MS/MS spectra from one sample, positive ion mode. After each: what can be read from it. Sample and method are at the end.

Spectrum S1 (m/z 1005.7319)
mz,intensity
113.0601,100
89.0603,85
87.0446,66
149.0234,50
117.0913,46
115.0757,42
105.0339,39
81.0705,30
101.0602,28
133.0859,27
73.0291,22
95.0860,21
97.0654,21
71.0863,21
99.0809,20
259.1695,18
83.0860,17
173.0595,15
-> By mass alone: 89.0603 C4H9O2+, 87.0446 C4H7O2+, 83.0860 C6H11+, 81.0705 C6H9+, 73.0291 C3H5O2+, 71.0863 C5H11+. RT 45.3 min.

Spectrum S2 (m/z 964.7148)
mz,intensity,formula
113.0601,100,C6H9O2+
89.0603,94,C4H9O2+
259.1691,74,C17H23O2+
87.0447,55,C4H7O2+
117.0913,52,C6H13O2+
115.0757,34,C6H11O2+
105.0340,31,C7H5O+
81.0705,30,C6H9+
133.0861,28,
95.0861,24,C7H11+
149.0235,22,
101.0602,20,C5H9O2+
99.0809,20,C6H11O+
71.0863,18,C5H11+
91.0587,18,
109.1016,17,C8H13+
312.3261,17,C20H42NO+
69.0707,16,C5H9+
-> Best ion formula, uncertain: C48H102NO17+. This spectrum alone may not be enough to confirm it. Confidence 0.60. RT 45.3 min.
Structure candidates for C48H98O17 [M+NH4]+, most likely first: CCCCCCCCCCOCC(C)OCC(C)OCC(C)OCC(C)OCC(C)OCC(C)OCCOCCOCCOCCOCCOCCOCCOCCOCCOCCO (in silico): 0.10; none of these: 0.90

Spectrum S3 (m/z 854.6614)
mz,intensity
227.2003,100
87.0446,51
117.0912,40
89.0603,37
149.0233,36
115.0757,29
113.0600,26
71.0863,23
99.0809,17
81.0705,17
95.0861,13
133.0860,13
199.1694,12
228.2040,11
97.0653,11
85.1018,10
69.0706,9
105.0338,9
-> By mass alone: 89.0603 C4H9O2+, 87.0446 C4H7O2+, 85.1018 C6H13+, 81.0705 C6H9+, 71.0863 C5H11+, 69.0706 C5H9+. RT 45.1 min.

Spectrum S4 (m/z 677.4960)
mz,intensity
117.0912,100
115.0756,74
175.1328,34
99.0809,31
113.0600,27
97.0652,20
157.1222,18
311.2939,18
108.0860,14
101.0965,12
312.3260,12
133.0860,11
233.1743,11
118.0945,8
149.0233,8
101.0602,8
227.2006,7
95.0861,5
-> Formula candidates: C40H69O8+ (score 0.17, explains 85%). RT 45.1 min.

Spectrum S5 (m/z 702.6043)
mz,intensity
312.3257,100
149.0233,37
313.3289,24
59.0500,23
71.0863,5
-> By mass alone: 71.0863 C5H11+, 59.0500 C3H7O+. RT 45.2 min.

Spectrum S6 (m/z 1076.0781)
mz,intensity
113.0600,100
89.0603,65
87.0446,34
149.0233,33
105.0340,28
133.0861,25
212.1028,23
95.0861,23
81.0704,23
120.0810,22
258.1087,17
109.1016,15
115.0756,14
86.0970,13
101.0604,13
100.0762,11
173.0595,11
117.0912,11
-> By mass alone: 89.0603 C4H9O2+, 87.0446 C4H7O2+, 86.0970 C5H12N+. RT 45.1 min.

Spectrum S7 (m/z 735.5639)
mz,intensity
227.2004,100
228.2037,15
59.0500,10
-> Formula candidates: C40H79O11+ (score 0.11, explains 84%). By mass alone: 59.0500 C3H7O+. RT 45.2 min.

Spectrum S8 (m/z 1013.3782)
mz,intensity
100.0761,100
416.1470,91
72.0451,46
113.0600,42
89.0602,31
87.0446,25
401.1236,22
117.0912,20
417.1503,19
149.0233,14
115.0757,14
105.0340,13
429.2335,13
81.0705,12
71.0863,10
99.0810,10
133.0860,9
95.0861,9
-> By mass alone: 89.0602 C4H9O2+, 87.0446 C4H7O2+, 81.0705 C6H9+, 72.0451 C3H6NO+, 71.0863 C5H11+. RT 45.1 min.

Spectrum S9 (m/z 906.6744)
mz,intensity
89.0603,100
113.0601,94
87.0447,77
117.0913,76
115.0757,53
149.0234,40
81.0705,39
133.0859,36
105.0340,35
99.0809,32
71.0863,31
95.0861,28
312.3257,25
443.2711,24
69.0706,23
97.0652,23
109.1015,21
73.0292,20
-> By mass alone: 89.0603 C4H9O2+, 87.0447 C4H7O2+, 81.0705 C6H9+, 73.0292 C3H5O2+, 71.0863 C5H11+, 69.0706 C5H9+. RT 45.2 min.

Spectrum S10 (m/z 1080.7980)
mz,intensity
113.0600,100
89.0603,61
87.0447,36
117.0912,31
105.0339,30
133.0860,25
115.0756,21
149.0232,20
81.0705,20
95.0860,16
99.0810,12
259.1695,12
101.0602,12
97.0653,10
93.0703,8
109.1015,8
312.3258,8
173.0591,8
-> By mass alone: 89.0603 C4H9O2+, 87.0447 C4H7O2+, 81.0705 C6H9+. RT 45.2 min.

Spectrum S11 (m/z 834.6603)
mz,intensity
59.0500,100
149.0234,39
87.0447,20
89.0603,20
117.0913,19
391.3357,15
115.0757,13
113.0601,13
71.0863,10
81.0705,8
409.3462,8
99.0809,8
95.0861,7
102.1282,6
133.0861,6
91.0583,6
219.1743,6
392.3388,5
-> By mass alone: 102.1282 C6H16N+, 89.0603 C4H9O2+, 87.0447 C4H7O2+, 81.0705 C6H9+, 71.0863 C5H11+, 59.0500 C3H7O+. RT 45.3 min.

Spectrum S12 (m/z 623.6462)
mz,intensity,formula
312.3257,100,C20H42NO+
59.0500,35,C3H7O+
227.2004,35,C14H27O2+
313.3291,23,
228.2038,7,
87.0446,6,C4H7O2+
57.0343,6,C3H5O+
117.0913,5,C6H13O2+
-> Best ion formula, uncertain: C40H83N2O2+. Confidence 0.53. RT 45.3 min.

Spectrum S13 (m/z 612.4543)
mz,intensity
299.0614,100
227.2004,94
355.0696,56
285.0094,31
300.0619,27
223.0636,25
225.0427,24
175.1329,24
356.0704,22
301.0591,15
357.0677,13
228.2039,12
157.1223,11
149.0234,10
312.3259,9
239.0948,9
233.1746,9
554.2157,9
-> Reads as siloxane background ion. Confidence 0.95. RT 45.1 min.

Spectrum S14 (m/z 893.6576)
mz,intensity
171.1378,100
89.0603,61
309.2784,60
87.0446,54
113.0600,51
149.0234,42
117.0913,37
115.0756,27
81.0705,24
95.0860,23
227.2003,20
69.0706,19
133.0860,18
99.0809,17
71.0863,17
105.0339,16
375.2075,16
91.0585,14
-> By mass alone: 89.0603 C4H9O2+, 87.0446 C4H7O2+, 71.0863 C5H11+, 69.0706 C5H9+. RT 45.1 min.

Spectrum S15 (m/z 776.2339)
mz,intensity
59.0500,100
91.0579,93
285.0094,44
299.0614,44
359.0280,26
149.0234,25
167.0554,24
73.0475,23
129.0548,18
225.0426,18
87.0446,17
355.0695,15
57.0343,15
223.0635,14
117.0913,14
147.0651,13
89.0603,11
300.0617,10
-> Reads as siloxane background ion. Confidence 0.95. RT 45.1 min.

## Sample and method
Organism: Theonella swinhoei
Instrument: Q Exactive
This injection: strain: yellow chemotype
Data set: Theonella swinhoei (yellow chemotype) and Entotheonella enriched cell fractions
